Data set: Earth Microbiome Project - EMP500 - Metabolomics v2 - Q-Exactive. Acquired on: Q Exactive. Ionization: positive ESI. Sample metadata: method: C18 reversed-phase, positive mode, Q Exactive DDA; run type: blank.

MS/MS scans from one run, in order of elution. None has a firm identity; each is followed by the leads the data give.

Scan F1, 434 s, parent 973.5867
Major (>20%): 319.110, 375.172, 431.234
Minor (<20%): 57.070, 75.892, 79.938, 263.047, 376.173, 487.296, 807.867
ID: Tentative composition C58H87O8P2+.
Candidates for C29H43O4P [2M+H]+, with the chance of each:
CC(C)(C)c1cc2c(c(C(C)(C)C)c1)OP(=O)(O)Oc1c(cc(C(C)(C)C)cc1C(C)(C)C)C2, p=0.30
something else, p=0.70
Peak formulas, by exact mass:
57.070: C4H9+
263.047: C13H12O4P+
319.110: C17H20O4P+
375.172: C21H28O4P+
431.234: C25H36O4P+

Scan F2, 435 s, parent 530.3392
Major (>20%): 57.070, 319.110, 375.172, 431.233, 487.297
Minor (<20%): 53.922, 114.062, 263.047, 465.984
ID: Tentative formulas, best first: C31H49NO4P+ (86% of fragment height). The first would be C31H48NO4P as [M+H]+. Under C31H49NO4P+: fragment formulas: 487.297 C29H44O4P+, 431.233 C25H36O4P+, 375.172 C21H28O4P+, 319.110 C17H20O4P+, 263.047 C13H12O4P+, 57.070 C4H9+.

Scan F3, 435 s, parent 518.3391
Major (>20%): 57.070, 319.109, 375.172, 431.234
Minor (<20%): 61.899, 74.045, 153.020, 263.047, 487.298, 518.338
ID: Precursor loses CH5N to 487.298. Small ions: 57.070 C4H9+.

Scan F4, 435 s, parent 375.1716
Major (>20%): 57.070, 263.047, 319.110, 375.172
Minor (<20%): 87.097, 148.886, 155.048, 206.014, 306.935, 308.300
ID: Tentative composition C21H28O4P+.
Candidates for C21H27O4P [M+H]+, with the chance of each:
CC(C)(C)c1ccc2c(c1)Cc1cc(C(C)(C)C)ccc1OP(=O)(O)O2, p=0.18
CC(C)(C)c1cc(CP2(=O)Oc3ccccc3O2)cc(C(C)(C)C)c1O, p=0.03
something else, p=0.79
Peak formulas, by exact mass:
57.070: C4H9+
263.047: C13H12O4P+ (loss of C8H16)
319.110: C17H20O4P+ (loss of C4H8)
375.172: precursor

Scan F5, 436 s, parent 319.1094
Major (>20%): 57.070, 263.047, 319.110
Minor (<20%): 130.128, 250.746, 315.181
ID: Precursor loses C4H8 to 263.047. Tentative formulas, best first: C17H20O4P+ (68% of fragment height); C18H20ClO3+ (68% of fragment height). The first would be C17H19O4P as [M+H]+. Under C17H20O4P+: fragment formulas: 263.047 C13H12O4P+, 57.070 C4H9+.

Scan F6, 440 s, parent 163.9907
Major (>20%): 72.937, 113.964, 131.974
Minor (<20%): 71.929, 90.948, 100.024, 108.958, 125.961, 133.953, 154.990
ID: Likely inorganic or metal-containing ion.

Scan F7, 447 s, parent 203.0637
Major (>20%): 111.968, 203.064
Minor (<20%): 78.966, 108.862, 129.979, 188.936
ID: Tentative composition C11H11N2S+.

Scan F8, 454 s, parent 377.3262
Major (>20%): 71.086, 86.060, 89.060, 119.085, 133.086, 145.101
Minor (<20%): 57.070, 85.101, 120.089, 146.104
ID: [M+H]+ of C21H44O5; a weak lead is 2-[2-[2-(2-tridecoxyethoxy)ethoxy]ethoxy]ethanol, CCCCCCCCCCCCCOCCOCCOCCOCCO or something close to it. Likely class: Organooxygen compounds.
Candidates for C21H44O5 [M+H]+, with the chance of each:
2-[2-[2-(2-tridecoxyethoxy)ethoxy]ethoxy]ethanol, CCCCCCCCCCCCCOCCOCCOCCOCCO, p=0.54
something else, p=0.46
Peak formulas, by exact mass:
57.070: C4H9+
71.086: C5H11+
85.101: C6H13+
119.085: C9H11+
145.101: C11H13+

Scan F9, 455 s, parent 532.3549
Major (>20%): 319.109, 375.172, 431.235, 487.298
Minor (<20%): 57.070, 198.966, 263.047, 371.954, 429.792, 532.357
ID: Precursor loses C2H7N to 487.298. Tentative formulas, best first: C31H51NO4P+ (79% of fragment height). The first would be C31H50NO4P as [M+H]+. Under C31H51NO4P+: fragments: 487.298 C29H44O4P+, 431.235 C25H36O4P+, 375.172 C21H28O4P+, 319.109 C17H20O4P+, 263.047 C13H12O4P+, 57.070 C4H9+.

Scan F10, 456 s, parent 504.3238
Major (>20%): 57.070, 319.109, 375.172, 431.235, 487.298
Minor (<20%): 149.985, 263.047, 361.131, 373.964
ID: Tentatively CC(C)(C)c1cc2c(c(C(C)(C)C)c1)OP(=O)(O)Oc1c(cc(C(C)(C)C)cc1C(C)(C)C)C2 (C29H43O4P, [M+NH4]+).
Candidates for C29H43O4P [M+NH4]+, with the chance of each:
CC(C)(C)c1cc2c(c(C(C)(C)C)c1)OP(=O)(O)Oc1c(cc(C(C)(C)C)cc1C(C)(C)C)C2, p=0.62
something else, p=0.38
Peak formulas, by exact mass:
57.070: C4H9+
263.047: C13H12O4P+
319.109: C17H20O4P+ (loss of C12H27N)
375.172: C21H28O4P+ (loss of C8H19N)
431.235: C25H36O4P+ (loss of C4H11N)
487.298: C29H44O4P+ (loss of NH3)

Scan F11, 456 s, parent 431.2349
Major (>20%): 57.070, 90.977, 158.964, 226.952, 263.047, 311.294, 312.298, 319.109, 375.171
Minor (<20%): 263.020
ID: Tentative composition C25H36O4P+. This scan alone may not settle the call.
Peak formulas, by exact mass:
57.070: C4H9+
263.047: C13H12O4P+ (loss of C12H24)
319.109: C17H20O4P+ (loss of C8H16)
375.171: C21H28O4P+ (loss of C4H8)

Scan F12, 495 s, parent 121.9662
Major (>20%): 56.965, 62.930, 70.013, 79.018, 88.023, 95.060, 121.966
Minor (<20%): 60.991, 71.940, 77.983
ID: No confident match or formula.

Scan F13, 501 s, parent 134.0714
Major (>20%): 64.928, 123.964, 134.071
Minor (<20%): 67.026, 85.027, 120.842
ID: Tentative composition C7H8N3+.

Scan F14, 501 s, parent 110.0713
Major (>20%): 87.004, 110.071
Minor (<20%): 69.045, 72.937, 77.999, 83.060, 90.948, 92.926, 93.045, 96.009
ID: Tentative composition C5H8N3+. This scan alone may not settle the call. Some main peaks are unassigned, so the spectrum may be mixed.

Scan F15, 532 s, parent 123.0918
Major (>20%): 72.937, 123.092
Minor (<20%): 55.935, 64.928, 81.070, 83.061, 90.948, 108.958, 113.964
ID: Likely inorganic or metal-containing ion.
